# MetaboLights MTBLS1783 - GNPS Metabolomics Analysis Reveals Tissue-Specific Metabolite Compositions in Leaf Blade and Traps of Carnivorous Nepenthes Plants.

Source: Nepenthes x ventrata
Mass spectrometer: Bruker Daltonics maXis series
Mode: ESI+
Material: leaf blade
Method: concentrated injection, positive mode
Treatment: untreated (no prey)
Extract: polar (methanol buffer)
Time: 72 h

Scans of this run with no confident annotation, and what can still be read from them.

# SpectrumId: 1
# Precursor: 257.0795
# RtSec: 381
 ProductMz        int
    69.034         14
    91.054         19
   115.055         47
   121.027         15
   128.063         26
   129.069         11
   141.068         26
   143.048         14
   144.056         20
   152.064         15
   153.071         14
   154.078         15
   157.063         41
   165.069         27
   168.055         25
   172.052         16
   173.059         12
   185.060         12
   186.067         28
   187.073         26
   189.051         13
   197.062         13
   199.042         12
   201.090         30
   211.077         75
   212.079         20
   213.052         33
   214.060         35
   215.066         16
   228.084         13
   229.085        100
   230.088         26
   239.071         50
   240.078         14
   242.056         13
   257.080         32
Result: Ion formula C15H13O4+; adduct and structure open.

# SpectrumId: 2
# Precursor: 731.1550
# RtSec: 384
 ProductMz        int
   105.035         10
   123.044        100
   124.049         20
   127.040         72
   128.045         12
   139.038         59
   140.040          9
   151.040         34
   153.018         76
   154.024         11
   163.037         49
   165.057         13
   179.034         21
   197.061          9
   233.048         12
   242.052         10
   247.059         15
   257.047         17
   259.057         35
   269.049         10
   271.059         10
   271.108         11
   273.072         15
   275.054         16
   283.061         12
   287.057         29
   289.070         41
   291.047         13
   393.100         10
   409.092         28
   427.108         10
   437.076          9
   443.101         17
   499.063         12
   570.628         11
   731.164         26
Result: Ion formula probably C35H32NaO16+. (p = 0.84).
Peak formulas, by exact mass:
- m/z 731.164 precursor
- m/z 427.108 C15H23O14+
- m/z 409.092 C22H17O8+
- m/z 291.047 C12H12NaO7+
- m/z 289.070 C15H13O6+
- m/z 283.061 C16H11O5+
- m/z 275.054 C14H11O6+
- m/z 273.072 C13H14NaO5+
- m/z 271.108 C18H16NaO+
- m/z 271.059 C15H11O5+
- m/z 269.049 C8H13O10+
- m/z 259.057 C12H12NaO5+
- m/z 247.059 C13H11O5+
- m/z 179.034 C9H7O4+
- m/z 163.037 C7H8NaO3+
- m/z 153.018 C7H5O4+
- m/z 139.038 C7H7O3+
- m/z 123.044 C7H7O2+

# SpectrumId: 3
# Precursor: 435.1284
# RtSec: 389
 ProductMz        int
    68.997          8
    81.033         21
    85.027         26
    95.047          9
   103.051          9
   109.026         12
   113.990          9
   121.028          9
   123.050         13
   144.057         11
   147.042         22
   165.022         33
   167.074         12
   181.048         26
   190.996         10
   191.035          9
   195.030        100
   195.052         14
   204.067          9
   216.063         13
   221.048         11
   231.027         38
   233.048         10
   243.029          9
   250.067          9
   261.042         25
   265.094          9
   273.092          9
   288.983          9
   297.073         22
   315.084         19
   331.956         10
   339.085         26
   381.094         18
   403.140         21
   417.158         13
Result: Ion formula C21H23O10+; adduct and structure open.

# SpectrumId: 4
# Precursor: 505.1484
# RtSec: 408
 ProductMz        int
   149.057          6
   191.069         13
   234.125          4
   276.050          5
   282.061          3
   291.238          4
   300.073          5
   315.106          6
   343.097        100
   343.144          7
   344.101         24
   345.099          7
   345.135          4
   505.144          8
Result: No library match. Candidate ion formulas, none certain: C25H27N2NaO6P+ (score 0.10, explains 95%). Neutral losses: C6H10O5 to 343.097.

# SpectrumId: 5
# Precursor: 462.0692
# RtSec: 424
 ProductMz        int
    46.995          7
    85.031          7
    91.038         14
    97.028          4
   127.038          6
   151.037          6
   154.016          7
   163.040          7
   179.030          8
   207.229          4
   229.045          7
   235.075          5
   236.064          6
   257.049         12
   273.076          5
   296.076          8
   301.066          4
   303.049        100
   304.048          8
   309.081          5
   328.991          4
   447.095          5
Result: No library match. Candidate ion formulas, none certain: C21H15F3N3O4S+ (score 0.39, explains 89%). Low-mass fragments fit 91.038 C3H7O3+.

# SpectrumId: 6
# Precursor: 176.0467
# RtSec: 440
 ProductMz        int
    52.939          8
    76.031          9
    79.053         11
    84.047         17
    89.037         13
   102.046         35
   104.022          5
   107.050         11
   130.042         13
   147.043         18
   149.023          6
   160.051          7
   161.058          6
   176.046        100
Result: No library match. No confident formula. Neutral losses: CH2O2 to 130.042, C2H2O3 to 102.046. Low-mass fragments fit 79.053 C6H7+.

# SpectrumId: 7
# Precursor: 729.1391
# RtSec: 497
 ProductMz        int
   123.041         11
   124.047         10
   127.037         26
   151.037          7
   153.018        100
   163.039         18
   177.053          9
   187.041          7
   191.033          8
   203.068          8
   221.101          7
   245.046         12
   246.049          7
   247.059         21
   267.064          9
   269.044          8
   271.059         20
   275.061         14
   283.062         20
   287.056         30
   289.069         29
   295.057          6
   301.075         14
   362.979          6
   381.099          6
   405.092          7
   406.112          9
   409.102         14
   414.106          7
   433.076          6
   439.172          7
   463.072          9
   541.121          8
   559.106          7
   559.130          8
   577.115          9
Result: Ion formula probably C37H29O16+. A better scan would help confirm this. (p = 0.69).
Peak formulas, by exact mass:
- m/z 577.115 C33H21O10+
- m/z 559.106 C26H23O14+
- m/z 463.072 C17H19O15+
- m/z 433.076 C20H17O11+
- m/z 289.069 C15H13O6+
- m/z 287.056 C15H11O6+
- m/z 271.059 C15H11O5+
- m/z 269.044 C15H9O5+
- m/z 267.064 C16H11O4+
- m/z 247.059 C13H11O5+
- m/z 191.033 C10H7O4+
- m/z 163.039 C9H7O3+
- m/z 153.018 C7H5O4+

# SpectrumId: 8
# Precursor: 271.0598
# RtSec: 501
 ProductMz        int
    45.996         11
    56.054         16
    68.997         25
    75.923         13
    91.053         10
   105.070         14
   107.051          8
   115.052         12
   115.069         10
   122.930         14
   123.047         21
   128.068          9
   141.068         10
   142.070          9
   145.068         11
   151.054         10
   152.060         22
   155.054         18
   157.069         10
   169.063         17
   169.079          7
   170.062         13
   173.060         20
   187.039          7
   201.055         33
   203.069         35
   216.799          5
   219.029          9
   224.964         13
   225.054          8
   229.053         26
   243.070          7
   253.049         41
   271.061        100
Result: Ion formula C15H11O5+; adduct and structure open.

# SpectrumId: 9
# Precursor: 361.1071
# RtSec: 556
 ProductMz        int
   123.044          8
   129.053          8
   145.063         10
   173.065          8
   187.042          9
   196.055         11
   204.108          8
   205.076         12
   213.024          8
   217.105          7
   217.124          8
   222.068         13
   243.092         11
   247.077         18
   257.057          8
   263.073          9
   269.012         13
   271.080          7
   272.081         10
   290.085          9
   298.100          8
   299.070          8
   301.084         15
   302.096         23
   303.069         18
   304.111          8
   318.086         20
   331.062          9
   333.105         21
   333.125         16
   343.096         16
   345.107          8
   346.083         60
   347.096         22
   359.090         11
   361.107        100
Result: Ion formula C22H17O5+; adduct and structure open. A better scan would help confirm this.

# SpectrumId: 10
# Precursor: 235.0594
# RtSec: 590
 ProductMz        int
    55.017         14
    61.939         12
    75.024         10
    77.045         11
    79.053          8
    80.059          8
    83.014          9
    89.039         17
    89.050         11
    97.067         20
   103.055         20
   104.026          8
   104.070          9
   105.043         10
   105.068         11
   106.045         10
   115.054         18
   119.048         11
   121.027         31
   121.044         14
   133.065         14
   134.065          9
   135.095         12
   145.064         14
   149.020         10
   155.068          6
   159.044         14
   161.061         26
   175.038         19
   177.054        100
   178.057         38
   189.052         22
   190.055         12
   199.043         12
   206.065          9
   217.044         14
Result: Ion formula C12H11O5+; adduct and structure open.

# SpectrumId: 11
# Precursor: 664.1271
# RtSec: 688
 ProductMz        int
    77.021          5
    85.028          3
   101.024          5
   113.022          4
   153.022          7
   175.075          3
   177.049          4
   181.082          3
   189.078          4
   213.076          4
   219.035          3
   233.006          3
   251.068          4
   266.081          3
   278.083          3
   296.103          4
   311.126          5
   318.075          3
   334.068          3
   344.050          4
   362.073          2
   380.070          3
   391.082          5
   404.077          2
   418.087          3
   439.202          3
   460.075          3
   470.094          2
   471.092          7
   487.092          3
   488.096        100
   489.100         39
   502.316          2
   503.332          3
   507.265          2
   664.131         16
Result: Ion formula probably C32H26NO15+. (p = 0.67).
Peak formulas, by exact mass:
- m/z 664.131 precursor
- m/z 488.096 C26H18NO9+
- m/z 471.092 C23H19O11+
- m/z 391.082 C22H15O7+
- m/z 311.126 C19H19O4+

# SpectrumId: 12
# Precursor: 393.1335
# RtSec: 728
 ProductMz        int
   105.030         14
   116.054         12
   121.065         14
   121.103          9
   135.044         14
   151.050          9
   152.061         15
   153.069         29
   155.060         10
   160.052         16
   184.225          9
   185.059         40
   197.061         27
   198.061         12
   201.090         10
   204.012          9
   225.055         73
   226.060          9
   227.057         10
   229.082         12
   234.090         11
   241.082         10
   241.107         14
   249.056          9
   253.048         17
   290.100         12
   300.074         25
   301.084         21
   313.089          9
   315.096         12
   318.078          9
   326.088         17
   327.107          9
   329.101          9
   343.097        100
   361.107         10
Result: Ion formula probably C23H21O6+. A better scan would help confirm this. (p = 0.76).
Peak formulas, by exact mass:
- m/z 361.107 C22H17O5+ (CH4O lost)
- m/z 343.097 C22H15O4+ (CH6O2 lost)
- m/z 329.101 C18H17O6+ (C5H4 lost)
- m/z 301.084 C20H13O3+ (C3H8O3 lost)
- m/z 253.048 C15H9O4+
- m/z 225.055 C14H9O3+
- m/z 201.090 C13H13O2+
- m/z 185.059 C12H9O2+
- m/z 160.052 C10H8O2+•
- m/z 153.069 C12H9+
- m/z 135.044 C8H7O2+
- m/z 121.065 C8H9O+

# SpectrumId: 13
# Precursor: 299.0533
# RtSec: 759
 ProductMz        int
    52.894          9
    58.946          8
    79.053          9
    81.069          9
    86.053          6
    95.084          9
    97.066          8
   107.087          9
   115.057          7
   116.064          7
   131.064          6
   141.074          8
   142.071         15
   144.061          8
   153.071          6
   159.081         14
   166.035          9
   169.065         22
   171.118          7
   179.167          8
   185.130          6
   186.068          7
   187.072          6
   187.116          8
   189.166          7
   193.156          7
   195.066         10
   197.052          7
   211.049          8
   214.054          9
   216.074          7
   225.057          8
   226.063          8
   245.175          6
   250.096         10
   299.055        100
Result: Ion formula C16H11O6+; adduct and structure open. A better scan would help confirm this.

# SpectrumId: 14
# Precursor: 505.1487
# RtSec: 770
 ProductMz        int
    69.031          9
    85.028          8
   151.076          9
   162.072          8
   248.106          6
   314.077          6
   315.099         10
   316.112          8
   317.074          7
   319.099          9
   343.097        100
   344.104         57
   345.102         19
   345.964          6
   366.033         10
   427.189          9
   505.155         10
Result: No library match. No confident formula. Neutral losses: C6H10O5 to 343.097. Low-mass fragments fit 85.028 C4H5O2+.

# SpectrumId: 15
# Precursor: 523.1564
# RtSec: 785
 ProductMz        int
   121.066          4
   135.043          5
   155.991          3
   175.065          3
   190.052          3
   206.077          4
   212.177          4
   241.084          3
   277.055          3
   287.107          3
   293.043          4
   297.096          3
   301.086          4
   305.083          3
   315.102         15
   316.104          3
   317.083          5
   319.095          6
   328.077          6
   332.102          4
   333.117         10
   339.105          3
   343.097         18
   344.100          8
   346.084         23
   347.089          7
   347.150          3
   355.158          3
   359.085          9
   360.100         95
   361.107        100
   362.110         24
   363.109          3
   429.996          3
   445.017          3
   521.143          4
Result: Ion formula probably C28H27O10+. (p = 0.68).
Peak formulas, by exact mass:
- m/z 361.107 C22H17O5+
- m/z 360.100 C22H16O5+•
- m/z 346.084 C21H14O5+•
- m/z 343.097 C22H15O4+
- m/z 319.095 C20H15O4+
- m/z 315.102 C21H15O3+
- m/z 301.086 C20H13O3+
- m/z 135.043 C8H7O2+
